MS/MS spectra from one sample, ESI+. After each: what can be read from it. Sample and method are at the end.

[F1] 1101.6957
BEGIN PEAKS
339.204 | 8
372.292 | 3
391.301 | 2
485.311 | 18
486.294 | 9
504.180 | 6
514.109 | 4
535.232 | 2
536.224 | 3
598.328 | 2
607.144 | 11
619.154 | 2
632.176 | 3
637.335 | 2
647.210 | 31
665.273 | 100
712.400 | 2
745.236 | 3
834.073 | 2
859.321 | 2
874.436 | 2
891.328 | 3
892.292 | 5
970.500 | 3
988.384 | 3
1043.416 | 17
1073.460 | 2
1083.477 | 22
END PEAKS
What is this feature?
Tentatively Aureobasidin A, CCC(C)C1NC(=O)C2CCCN2C(=O)C(Cc2ccccc2)N(C)C(=O)C(Cc2ccccc2)NC(=O)C(C(C)C)N(C)C(=O)C(C(C)CC)OC(=O)C(C(C)(C)O)N(C)C(=O)C(CC(C)C)NC(=O)C(C(C)C)N(C)C1=O or a related isomer (C60H92N8O11, [M+H]+). It comes off at 2206 s. Energy setting: 35.
Fragment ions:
  m/z 607.144 C27H23N6O11+
  m/z 647.210 C31H31N6O10+
Ranked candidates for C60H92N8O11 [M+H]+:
  Aureobasidin A, CCC(C)C1NC(=O)C2CCCN2C(=O)C(Cc2ccccc2)N(C)C(=O)C(Cc2ccccc2)NC(=O)C(C(C)C)N(C)C(=O)C(C(C)CC)OC(=O)C(C(C)(C)O)N(C)C(=O)C(CC(C)C)NC(=O)C(C(C)C)N(C)C1=O: 0.56
  something else: 0.44

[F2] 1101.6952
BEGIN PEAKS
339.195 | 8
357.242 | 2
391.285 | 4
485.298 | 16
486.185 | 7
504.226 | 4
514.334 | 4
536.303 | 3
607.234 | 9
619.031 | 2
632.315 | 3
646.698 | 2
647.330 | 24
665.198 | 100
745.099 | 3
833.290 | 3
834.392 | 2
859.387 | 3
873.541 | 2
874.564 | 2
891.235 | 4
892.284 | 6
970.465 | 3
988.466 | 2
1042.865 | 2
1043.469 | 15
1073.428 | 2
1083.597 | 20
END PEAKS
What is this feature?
Tentatively Aureobasidin A, CCC(C)C1NC(=O)C2CCCN2C(=O)C(Cc2ccccc2)N(C)C(=O)C(Cc2ccccc2)NC(=O)C(C(C)C)N(C)C(=O)C(C(C)CC)OC(=O)C(C(C)(C)O)N(C)C(=O)C(CC(C)C)NC(=O)C(C(C)C)N(C)C1=O or a related isomer (C60H92N8O11, [M+H]+). It comes off at 2209 s. Energy setting: 35.
Fragment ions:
  m/z 665.198 C29H29N8O11+
Ranked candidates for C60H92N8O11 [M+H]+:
  Aureobasidin A, CCC(C)C1NC(=O)C2CCCN2C(=O)C(Cc2ccccc2)N(C)C(=O)C(Cc2ccccc2)NC(=O)C(C(C)C)N(C)C(=O)C(C(C)CC)OC(=O)C(C(C)(C)O)N(C)C(=O)C(CC(C)C)NC(=O)C(C(C)C)N(C)C1=O: 0.32
  something else: 0.68

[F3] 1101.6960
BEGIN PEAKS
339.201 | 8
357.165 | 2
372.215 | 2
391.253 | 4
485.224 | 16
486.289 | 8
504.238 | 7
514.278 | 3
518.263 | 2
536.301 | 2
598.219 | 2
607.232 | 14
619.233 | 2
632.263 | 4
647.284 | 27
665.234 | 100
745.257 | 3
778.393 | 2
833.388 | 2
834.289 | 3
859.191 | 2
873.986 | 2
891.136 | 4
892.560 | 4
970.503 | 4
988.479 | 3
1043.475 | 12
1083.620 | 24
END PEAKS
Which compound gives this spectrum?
Best ion formula, uncertain: C60H93N8O11+. It comes off at 2215 s. Energy setting: 35.
Fragment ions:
  m/z 665.234 C30H33N8O10+
Ranked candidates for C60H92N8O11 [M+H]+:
  Aureobasidin A, CCC(C)C1NC(=O)C2CCCN2C(=O)C(Cc2ccccc2)N(C)C(=O)C(Cc2ccccc2)NC(=O)C(C(C)C)N(C)C(=O)C(C(C)CC)OC(=O)C(C(C)(C)O)N(C)C(=O)C(CC(C)C)NC(=O)C(C(C)C)N(C)C1=O: 0.30
  something else: 0.70

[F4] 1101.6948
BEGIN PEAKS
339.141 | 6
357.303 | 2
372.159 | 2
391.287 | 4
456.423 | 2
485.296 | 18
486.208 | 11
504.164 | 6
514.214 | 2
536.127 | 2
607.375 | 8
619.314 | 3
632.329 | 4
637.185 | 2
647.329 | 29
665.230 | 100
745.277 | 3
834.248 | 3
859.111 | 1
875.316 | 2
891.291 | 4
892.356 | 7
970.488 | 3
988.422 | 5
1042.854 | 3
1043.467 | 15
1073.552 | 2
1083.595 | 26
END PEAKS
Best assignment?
Tentatively Aureobasidin A, CCC(C)C1NC(=O)C2CCCN2C(=O)C(Cc2ccccc2)N(C)C(=O)C(Cc2ccccc2)NC(=O)C(C(C)C)N(C)C(=O)C(C(C)CC)OC(=O)C(C(C)(C)O)N(C)C(=O)C(CC(C)C)NC(=O)C(C(C)C)N(C)C1=O or a related isomer (C60H92N8O11, [M+H]+). It comes off at 2235 s. Energy setting: 35.
Fragment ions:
  m/z 665.230 C30H33N8O10+

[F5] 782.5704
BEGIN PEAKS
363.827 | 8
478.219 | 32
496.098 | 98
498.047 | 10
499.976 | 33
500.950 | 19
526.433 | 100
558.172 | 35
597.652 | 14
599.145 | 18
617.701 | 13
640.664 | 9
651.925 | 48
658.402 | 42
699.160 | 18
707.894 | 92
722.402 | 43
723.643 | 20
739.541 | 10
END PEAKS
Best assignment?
Best ion formula, uncertain: C44H81NO8P+. Much of the strong signal is not assigned to this ion. It comes off at 2237 s. Energy setting: 35.

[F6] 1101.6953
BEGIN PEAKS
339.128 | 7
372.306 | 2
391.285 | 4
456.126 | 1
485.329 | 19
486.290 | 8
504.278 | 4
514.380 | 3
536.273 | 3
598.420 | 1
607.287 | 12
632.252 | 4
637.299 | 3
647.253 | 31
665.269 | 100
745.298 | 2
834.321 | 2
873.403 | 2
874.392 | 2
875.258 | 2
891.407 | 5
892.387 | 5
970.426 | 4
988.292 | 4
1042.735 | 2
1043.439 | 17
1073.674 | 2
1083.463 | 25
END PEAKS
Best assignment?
Tentatively Aureobasidin A, CCC(C)C1NC(=O)C2CCCN2C(=O)C(Cc2ccccc2)N(C)C(=O)C(Cc2ccccc2)NC(=O)C(C(C)C)N(C)C(=O)C(C(C)CC)OC(=O)C(C(C)(C)O)N(C)C(=O)C(CC(C)C)NC(=O)C(C(C)C)N(C)C1=O or a related isomer (C60H92N8O11, [M+H]+). It comes off at 2251 s. Energy setting: 35.
Ranked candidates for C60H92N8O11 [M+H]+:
  Aureobasidin A, CCC(C)C1NC(=O)C2CCCN2C(=O)C(Cc2ccccc2)N(C)C(=O)C(Cc2ccccc2)NC(=O)C(C(C)C)N(C)C(=O)C(C(C)CC)OC(=O)C(C(C)(C)O)N(C)C(=O)C(CC(C)C)NC(=O)C(C(C)C)N(C)C1=O: 0.56
  something else: 0.44

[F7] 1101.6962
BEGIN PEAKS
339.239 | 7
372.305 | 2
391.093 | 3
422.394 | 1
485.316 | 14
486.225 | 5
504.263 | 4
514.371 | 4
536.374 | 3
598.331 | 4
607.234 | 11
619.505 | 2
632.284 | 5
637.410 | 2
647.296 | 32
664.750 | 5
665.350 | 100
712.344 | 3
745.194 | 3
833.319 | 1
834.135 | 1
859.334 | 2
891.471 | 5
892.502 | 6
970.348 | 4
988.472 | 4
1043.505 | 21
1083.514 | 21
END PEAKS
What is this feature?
Tentatively Aureobasidin A, CCC(C)C1NC(=O)C2CCCN2C(=O)C(Cc2ccccc2)N(C)C(=O)C(Cc2ccccc2)NC(=O)C(C(C)C)N(C)C(=O)C(C(C)CC)OC(=O)C(C(C)(C)O)N(C)C(=O)C(CC(C)C)NC(=O)C(C(C)C)N(C)C1=O or a related isomer (C60H92N8O11, [M+H]+). It comes off at 2270 s. Energy setting: 35.
Fragment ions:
  m/z 892.502 C48H70N5O11+
Ranked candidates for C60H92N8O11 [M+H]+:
  Aureobasidin A, CCC(C)C1NC(=O)C2CCCN2C(=O)C(Cc2ccccc2)N(C)C(=O)C(Cc2ccccc2)NC(=O)C(C(C)C)N(C)C(=O)C(C(C)CC)OC(=O)C(C(C)(C)O)N(C)C(=O)C(CC(C)C)NC(=O)C(C(C)C)N(C)C1=O: 0.56
  something else: 0.44

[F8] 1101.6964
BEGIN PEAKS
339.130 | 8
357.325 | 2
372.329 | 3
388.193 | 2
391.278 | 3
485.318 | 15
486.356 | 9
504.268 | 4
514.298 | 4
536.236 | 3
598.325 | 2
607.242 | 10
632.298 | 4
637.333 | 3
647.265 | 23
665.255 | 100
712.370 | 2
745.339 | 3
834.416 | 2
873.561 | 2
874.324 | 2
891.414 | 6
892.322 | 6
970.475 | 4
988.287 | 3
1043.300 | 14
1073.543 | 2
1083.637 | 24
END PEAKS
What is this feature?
Tentatively Aureobasidin A, CCC(C)C1NC(=O)C2CCCN2C(=O)C(Cc2ccccc2)N(C)C(=O)C(Cc2ccccc2)NC(=O)C(C(C)C)N(C)C(=O)C(C(C)CC)OC(=O)C(C(C)(C)O)N(C)C(=O)C(CC(C)C)NC(=O)C(C(C)C)N(C)C1=O or a related isomer (C60H92N8O11, [M+H]+). It comes off at 2272 s. Energy setting: 35.
Fragment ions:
  m/z 665.255 C32H37N6O10+
Ranked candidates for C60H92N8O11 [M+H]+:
  Aureobasidin A, CCC(C)C1NC(=O)C2CCCN2C(=O)C(Cc2ccccc2)N(C)C(=O)C(Cc2ccccc2)NC(=O)C(C(C)C)N(C)C(=O)C(C(C)CC)OC(=O)C(C(C)(C)O)N(C)C(=O)C(CC(C)C)NC(=O)C(C(C)C)N(C)C1=O: 0.56
  something else: 0.44

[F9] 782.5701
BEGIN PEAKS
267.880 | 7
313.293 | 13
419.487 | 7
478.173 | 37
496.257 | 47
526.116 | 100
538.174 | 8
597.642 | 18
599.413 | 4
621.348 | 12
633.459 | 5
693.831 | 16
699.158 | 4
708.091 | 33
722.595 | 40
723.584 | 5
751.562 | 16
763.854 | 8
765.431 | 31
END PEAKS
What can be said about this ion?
Best ion formula, uncertain: C44H81NO8P+. Much of the strong signal is not assigned to this ion. It comes off at 2275 s. Energy setting: 35.

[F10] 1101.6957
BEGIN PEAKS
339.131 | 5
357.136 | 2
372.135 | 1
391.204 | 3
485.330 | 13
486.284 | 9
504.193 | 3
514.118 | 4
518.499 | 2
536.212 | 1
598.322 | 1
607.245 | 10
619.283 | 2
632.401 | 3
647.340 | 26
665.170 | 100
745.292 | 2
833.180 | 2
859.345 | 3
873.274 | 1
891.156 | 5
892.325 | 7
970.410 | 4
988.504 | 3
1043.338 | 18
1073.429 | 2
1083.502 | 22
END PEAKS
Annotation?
Best ion formula, uncertain: C60H93N8O11+. Much of the strong signal is not assigned to this ion. It comes off at 2279 s. Energy setting: 35.

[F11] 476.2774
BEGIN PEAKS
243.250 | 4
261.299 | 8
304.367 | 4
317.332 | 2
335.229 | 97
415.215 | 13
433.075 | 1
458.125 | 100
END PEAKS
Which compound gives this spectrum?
Best ion formula, uncertain: C23H43NO7P+. This scan alone may not settle the call. It comes off at 2280 s. Energy setting: 35.

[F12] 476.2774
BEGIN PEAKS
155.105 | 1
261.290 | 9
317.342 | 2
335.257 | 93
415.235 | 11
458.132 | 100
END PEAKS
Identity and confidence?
Best ion formula, uncertain: C23H43NO7P+. Much of the strong signal is not assigned to this ion. It comes off at 2281 s. Energy setting: 35.

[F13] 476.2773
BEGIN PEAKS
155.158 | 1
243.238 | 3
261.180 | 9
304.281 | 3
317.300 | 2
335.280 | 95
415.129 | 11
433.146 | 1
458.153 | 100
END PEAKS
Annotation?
Best ion formula, uncertain: C23H43NO7P+. This scan alone may not settle the call. Much of the strong signal is not assigned to this ion. It comes off at 2283 s. Energy setting: 35.

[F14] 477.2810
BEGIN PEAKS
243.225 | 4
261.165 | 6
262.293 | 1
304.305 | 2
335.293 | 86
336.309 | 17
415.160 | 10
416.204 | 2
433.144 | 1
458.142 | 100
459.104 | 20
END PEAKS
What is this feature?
Best ion formula, uncertain: C23H43NO7P+. What was isolated is the M+1 isotope of that ion. It comes off at 2284 s. Energy setting: 35.

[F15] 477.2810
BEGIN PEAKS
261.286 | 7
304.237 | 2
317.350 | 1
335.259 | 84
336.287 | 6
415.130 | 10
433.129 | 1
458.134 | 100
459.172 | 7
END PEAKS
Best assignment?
Best ion formula, uncertain: C23H43NO7P+. What was isolated is the M+1 isotope of that ion. It comes off at 2285 s. Energy setting: 35.

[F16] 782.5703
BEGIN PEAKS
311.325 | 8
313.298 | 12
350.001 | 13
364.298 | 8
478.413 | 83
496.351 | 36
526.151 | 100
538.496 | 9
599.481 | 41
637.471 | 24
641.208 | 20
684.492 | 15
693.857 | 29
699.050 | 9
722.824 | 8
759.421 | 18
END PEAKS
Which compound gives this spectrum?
Best ion formula, uncertain: C44H81NO8P+. It comes off at 2285 s. Energy setting: 35.

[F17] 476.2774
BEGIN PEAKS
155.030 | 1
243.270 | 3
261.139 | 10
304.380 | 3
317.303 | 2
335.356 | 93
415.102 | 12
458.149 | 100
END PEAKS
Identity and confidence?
Best ion formula, uncertain: C23H43NO7P+. This scan alone may not settle the call. Much of the strong signal is not assigned to this ion. It comes off at 2288 s. Energy setting: 35.

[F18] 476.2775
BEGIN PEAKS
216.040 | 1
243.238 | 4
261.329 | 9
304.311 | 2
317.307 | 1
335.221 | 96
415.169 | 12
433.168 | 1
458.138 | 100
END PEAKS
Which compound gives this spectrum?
Best ion formula, uncertain: C23H43NO7P+. This scan alone may not settle the call. Much of the strong signal is not assigned to this ion. It comes off at 2289 s. Energy setting: 35.

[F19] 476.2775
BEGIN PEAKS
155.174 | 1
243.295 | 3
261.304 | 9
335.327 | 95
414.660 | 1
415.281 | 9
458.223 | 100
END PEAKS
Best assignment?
Best ion formula, uncertain: C23H43NO7P+. This scan alone may not settle the call. Much of the strong signal is not assigned to this ion. It comes off at 2291 s. Energy setting: 35.

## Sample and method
Study organism: Spinacia oleracea
Mass spectrometer: LTQ-FT (Thermo Fisher Scientific)
Sample metadata: cultivar: Wasesaradaakari; organism: Spinacia oleracea; tissue: leaf; treatment: UV cut film
